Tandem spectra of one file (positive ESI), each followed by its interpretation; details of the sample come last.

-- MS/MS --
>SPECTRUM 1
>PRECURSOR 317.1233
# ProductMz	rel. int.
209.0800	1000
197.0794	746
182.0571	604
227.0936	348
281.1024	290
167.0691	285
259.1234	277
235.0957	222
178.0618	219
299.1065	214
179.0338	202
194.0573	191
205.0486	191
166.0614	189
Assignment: Ion formula C14H21O8+; adduct and structure open. tR 1.9 min.

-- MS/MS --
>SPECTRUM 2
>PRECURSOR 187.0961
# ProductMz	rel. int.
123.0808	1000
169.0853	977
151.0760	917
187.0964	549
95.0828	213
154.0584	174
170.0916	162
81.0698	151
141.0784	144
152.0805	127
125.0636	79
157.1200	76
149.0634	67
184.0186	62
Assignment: Ion formula probably C9H15O4+. Estimated probability 0.61. tR 1.9 min.
Peak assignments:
  81.0698 C6H9+
  123.0808 C8H11O+
  151.0760 C9H11O2+
  169.0853 C9H13O3+
  187.0964 C9H15O4+ precursor

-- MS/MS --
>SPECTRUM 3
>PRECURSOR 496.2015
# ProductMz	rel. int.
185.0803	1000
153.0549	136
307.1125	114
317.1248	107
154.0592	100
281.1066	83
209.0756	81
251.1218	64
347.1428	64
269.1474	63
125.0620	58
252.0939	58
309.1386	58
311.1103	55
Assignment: [M+NH4]+ of C20H30O13; a weak lead is COc1cc(OC2OC(COC3OCC(O)C(O)C3O)C(O)C(O)C2O)cc(OC)c1OC or something close to it. Estimated probability 0.58. tR 1.9 min.
Peak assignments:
  153.0549 C8H9O3+
  185.0803 C9H13O4+

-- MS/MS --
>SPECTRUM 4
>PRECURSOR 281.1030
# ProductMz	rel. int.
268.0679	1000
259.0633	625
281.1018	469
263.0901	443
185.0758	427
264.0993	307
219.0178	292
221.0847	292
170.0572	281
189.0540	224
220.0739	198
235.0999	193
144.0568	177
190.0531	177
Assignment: Ion formula probably C14H17O6+. A better scan would help confirm this. tR 1.9 min.

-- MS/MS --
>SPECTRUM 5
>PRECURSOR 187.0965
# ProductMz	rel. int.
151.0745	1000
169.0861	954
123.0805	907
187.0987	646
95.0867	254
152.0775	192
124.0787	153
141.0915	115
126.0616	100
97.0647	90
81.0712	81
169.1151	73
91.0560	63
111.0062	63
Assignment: Mass differences fit H2O to 169.0861, 2 H2O to 151.0745, CH2O2 to 141.0915, CH2O2 + H2O to 123.0805. Small ions: 141.0915 C8H13O2+, 123.0805 C8H11O+, 97.0647 C6H9O+. No confident formula. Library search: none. tR 1.9 min.

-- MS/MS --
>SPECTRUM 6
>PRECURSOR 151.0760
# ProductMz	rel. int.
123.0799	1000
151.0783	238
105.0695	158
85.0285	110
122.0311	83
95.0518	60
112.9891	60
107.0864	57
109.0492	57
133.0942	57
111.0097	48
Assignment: Ion formula probably C9H11O2+. A better scan would help confirm this. Estimated probability 0.88. tR 1.9 min.
Chance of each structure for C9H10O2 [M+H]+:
  3-methyl-5,6-dihydro-4H-1-benzofuran-2-one, CC1=C2CCCC=C2OC1=O, p=10%
  none of these, p=90%
Peak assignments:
  85.0285 C4H5O2+
  105.0695 C8H9+
  107.0864 C8H11+
  123.0799 C8H11O+

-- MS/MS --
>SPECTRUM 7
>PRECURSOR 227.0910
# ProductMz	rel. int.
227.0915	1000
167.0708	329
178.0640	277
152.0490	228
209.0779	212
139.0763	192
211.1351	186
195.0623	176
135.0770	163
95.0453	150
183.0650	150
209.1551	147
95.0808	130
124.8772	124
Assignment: Ion formula C11H15O5+; adduct and structure open. A better scan would help confirm this. tR 1.9 min.

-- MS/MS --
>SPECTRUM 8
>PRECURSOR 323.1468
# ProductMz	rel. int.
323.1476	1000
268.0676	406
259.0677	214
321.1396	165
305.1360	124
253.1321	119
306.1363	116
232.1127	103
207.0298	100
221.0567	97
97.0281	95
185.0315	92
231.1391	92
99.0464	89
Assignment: Ion formula probably C15H24NaO6+. tR 2.0 min.

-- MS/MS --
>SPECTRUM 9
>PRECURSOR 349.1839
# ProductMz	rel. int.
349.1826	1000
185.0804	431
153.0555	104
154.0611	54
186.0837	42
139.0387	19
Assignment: [M+Na]+ of C14H30O8; a weak lead is heptaethylene glycol, OCCOCCOCCOCCOCCOCCOCCO or something close to it. Another ion of the same compound would help confirm this. Estimated probability 0.65. tR 2.0 min.
Peak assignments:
  139.0387 C7H7O3+
  153.0555 C8H9O3+
  185.0804 C9H13O4+
  349.1826 C14H30NaO8+ precursor

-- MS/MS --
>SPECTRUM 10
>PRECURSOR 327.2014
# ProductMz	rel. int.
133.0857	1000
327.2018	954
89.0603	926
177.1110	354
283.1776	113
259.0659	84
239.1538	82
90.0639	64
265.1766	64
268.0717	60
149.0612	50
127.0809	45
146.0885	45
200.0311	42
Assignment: [M+H]+ of C14H30O8; best candidate, uncertain: heptaethylene glycol, OCCOCCOCCOCCOCCOCCOCCO. Class: Organooxygen compounds. A better scan would help confirm this. Estimated probability 0.54. tR 2.0 min.
Chance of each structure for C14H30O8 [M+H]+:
  heptaethylene glycol, OCCOCCOCCOCCOCCOCCOCCO, p=54%
  none of these, p=46%
Peak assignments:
  89.0603 C4H9O2+
  133.0857 C6H13O3+
  327.2018 C14H31O8+ precursor

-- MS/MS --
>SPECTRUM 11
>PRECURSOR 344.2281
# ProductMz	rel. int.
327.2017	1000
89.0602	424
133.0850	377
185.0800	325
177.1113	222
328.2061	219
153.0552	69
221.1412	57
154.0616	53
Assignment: [M+NH4]+ of C14H30O8; best candidate, uncertain: heptaethylene glycol, OCCOCCOCCOCCOCCOCCOCCO. A better scan would help confirm this. Estimated probability 0.54. tR 2.0 min.
Chance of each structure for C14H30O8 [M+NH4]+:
  heptaethylene glycol, OCCOCCOCCOCCOCCOCCOCCO, p=54%
  none of these, p=46%
Peak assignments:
  89.0602 C4H9O2+
  153.0552 C8H9O3+
  327.2017 C14H31O8+

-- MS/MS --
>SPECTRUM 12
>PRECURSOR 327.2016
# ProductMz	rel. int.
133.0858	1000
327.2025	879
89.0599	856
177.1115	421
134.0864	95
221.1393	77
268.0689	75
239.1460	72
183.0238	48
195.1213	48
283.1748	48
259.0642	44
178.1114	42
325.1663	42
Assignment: [M+H]+ of C14H30O8; best candidate, uncertain: heptaethylene glycol, OCCOCCOCCOCCOCCOCCOCCO. Class: Organooxygen compounds. A better scan would help confirm this. Estimated probability 0.54. tR 2.0 min.
Chance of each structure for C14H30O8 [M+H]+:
  heptaethylene glycol, OCCOCCOCCOCCOCCOCCOCCO, p=54%
  none of these, p=46%
Peak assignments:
  89.0599 C4H9O2+
  133.0858 C6H13O3+
  177.1115 C8H17O4+
  221.1393 C10H21O5+
  283.1748 C12H27O7+
  327.2025 C14H31O8+ precursor

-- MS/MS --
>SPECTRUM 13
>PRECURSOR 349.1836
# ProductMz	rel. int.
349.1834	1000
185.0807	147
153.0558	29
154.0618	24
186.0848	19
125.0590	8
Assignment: [M+Na]+ of C14H30O8; best candidate, uncertain: heptaethylene glycol, OCCOCCOCCOCCOCCOCCOCCO. Another ion of the same compound would help confirm this. Estimated probability 0.54. tR 2.0 min.
Peak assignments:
  125.0590 C7H9O2+
  153.0558 C8H9O3+
  154.0618 C8H10O3+•
  185.0807 C9H13O4+
  349.1834 C14H30NaO8+ precursor

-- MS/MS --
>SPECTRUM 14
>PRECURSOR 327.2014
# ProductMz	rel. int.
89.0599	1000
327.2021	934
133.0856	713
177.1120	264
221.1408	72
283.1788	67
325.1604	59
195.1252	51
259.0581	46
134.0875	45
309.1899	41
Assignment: [M+H]+ of C14H30O8; best candidate, uncertain: heptaethylene glycol, OCCOCCOCCOCCOCCOCCOCCO. Class: Organooxygen compounds. A better scan would help confirm this. Estimated probability 0.54. tR 2.0 min.
Chance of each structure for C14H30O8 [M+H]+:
  heptaethylene glycol, OCCOCCOCCOCCOCCOCCOCCO, p=54%
  none of these, p=46%
Peak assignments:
  89.0599 C4H9O2+
  133.0856 C6H13O3+
  177.1120 C8H17O4+
  327.2021 C14H31O8+ precursor

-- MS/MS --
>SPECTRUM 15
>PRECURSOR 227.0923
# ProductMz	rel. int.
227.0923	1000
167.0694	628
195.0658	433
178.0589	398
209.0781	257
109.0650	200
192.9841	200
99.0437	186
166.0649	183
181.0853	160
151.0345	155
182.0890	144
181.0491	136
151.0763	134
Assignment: Ion formula C11H15O5+; adduct and structure open. A better scan would help confirm this. tR 2.0 min.

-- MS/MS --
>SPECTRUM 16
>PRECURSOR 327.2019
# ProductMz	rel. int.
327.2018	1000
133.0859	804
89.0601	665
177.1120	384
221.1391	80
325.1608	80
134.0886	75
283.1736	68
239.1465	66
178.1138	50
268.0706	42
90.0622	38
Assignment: [M+H]+ of C14H30O8; best candidate, uncertain: heptaethylene glycol, OCCOCCOCCOCCOCCOCCOCCO. Class: Organooxygen compounds. A better scan would help confirm this. Estimated probability 0.54. tR 2.0 min.
Chance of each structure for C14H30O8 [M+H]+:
  heptaethylene glycol, OCCOCCOCCOCCOCCOCCOCCO, p=54%
  none of these, p=46%
Peak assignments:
  89.0601 C4H9O2+
  133.0859 C6H13O3+
  177.1120 C8H17O4+
  221.1391 C10H21O5+
  327.2018 C14H31O8+ precursor

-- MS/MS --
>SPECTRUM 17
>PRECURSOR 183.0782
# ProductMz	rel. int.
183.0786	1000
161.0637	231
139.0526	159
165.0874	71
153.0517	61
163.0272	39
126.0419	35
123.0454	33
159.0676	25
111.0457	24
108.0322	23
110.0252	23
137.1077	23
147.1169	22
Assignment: Ion formula probably C6H16O4P+. tR 2.0 min.

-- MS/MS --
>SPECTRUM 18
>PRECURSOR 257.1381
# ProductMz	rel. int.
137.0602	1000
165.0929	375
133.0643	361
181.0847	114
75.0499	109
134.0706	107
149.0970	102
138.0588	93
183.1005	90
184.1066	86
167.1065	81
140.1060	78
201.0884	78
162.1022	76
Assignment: Ion formula probably C13H21O5+. Estimated probability 0.59. tR 2.1 min.
Peak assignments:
  133.0643 C9H9O+
  137.0602 C8H9O2+
  149.0970 C10H13O+
  167.1065 C10H15O2+

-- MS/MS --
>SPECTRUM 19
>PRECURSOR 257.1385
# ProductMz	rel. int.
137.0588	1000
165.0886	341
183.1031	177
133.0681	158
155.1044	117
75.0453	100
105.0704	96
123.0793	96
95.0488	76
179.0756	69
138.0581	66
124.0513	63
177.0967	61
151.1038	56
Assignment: Ion C13H21O5+, likely [M+H]+ of C13H20O5; structure open. tR 2.1 min.

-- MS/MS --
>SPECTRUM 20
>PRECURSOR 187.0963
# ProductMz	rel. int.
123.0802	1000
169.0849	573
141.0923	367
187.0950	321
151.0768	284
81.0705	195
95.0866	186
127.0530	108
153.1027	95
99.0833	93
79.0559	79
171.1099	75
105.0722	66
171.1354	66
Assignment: Ion C9H15O4+, likely [M+H]+ of C9H14O4; structure open. A better scan would help confirm this. Estimated probability 0.89. tR 2.1 min.
Peak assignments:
  81.0705 C6H9+
  95.0866 C7H11+
  123.0802 C8H11O+
  187.0950 C9H15O4+ precursor

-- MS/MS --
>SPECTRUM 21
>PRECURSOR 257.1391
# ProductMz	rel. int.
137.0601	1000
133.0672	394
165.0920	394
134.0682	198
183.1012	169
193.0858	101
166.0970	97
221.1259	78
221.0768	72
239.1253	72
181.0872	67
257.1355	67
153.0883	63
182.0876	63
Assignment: Ion formula probably C13H21O5+. A better scan would help confirm this. Estimated probability 0.86. tR 2.1 min.
Chance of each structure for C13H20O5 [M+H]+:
  2-[4-(3-Hydroxypropyl)-2-methoxyphenoxy]-1,3-propanediol, COc1cc(CCCO)ccc1OC(CO)CO, p=11%
  none of these, p=89%
Peak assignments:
  137.0601 C8H9O2+
  165.0920 C10H13O2+
  183.1012 C10H15O3+
  193.0858 C11H13O3+

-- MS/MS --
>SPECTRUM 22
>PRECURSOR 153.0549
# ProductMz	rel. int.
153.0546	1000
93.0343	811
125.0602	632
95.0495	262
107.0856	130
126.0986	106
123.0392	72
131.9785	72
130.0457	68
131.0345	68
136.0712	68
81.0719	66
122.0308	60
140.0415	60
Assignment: Ion C8H9O3+, likely [M+H]+ of C8H8O3; structure open. A better scan would help confirm this. Estimated probability 0.82. tR 2.1 min.
Chance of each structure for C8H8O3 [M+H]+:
  Vanillin, COc1cc(C=O)ccc1O, p=9%
  4-methoxy-3-methyl-5-methylidenecyclopent-3-ene-1,2-dione, C=C1C(=O)C(=O)C(C)=C1OC, p=6%
  5-ethylcyclohex-5-ene-1,2,4-trione, CCC1=CC(=O)C(=O)CC1=O, p=4%
  none of these, p=81%
Peak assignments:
  93.0343 C6H5O+
  95.0495 C6H7O+
  125.0602 C7H9O2+
  153.0546 C8H9O3+ precursor

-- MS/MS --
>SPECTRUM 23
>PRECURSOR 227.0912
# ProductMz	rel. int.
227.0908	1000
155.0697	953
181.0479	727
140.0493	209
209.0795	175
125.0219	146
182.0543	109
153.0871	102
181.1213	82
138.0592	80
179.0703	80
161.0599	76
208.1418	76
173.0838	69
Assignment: Ion C11H15O5+, likely [M+H]+ of C11H14O5; structure open. tR 2.1 min.

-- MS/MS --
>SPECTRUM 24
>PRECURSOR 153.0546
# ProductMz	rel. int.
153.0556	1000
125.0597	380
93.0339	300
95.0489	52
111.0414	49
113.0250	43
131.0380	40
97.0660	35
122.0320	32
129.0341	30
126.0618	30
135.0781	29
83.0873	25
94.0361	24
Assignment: Ion formula C8H9O3+; adduct and structure open. A better scan would help confirm this. Estimated probability 0.97. tR 2.1 min.
Peak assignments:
  93.0339 C6H5O+
  95.0489 C6H7O+
  125.0597 C7H9O2+
  153.0556 C8H9O3+ precursor

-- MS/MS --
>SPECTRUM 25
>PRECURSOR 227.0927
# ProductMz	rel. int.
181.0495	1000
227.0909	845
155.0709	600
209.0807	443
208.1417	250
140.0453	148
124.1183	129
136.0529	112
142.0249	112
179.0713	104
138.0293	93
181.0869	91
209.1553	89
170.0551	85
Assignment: Small ions: 155.0709 C8H11O3+. No confident formula. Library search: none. tR 2.1 min.

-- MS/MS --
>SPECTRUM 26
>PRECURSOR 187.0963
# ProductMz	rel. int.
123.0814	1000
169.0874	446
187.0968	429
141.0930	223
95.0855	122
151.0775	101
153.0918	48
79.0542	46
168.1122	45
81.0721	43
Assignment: Ion C9H15O4+, likely [M+H]+ of C9H14O4; structure open. A better scan would help confirm this. Estimated probability 0.91. tR 2.1 min.
Peak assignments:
  79.0542 C6H7+
  95.0855 C7H11+
  123.0814 C8H11O+
  187.0968 C9H15O4+ precursor

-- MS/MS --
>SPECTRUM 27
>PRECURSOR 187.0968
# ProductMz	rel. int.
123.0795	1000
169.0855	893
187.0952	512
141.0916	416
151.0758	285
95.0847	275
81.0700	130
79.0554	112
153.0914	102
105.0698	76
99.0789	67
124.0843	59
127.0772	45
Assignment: Mass differences fit H2O to 169.0855, 2 H2O to 151.0758, CH2O2 to 141.0916. Small ions: 153.0914 C9H13O2+, 141.0916 C8H13O2+, 81.0700 C6H9+. No confident formula. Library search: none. tR 2.1 min.

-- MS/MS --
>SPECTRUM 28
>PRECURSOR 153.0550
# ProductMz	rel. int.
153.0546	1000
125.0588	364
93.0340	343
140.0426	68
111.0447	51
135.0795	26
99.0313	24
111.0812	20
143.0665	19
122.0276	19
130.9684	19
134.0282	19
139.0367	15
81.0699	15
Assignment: Ion formula C8H9O3+; adduct and structure open. A better scan would help confirm this. tR 2.1 min.

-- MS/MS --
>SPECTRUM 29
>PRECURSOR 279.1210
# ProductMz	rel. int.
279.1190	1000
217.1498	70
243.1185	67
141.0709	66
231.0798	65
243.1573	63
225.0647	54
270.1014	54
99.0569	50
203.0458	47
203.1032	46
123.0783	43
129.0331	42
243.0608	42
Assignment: Ion formula probably C13H20NaO5+. Another ion of the same compound would help confirm this. tR 2.2 min.
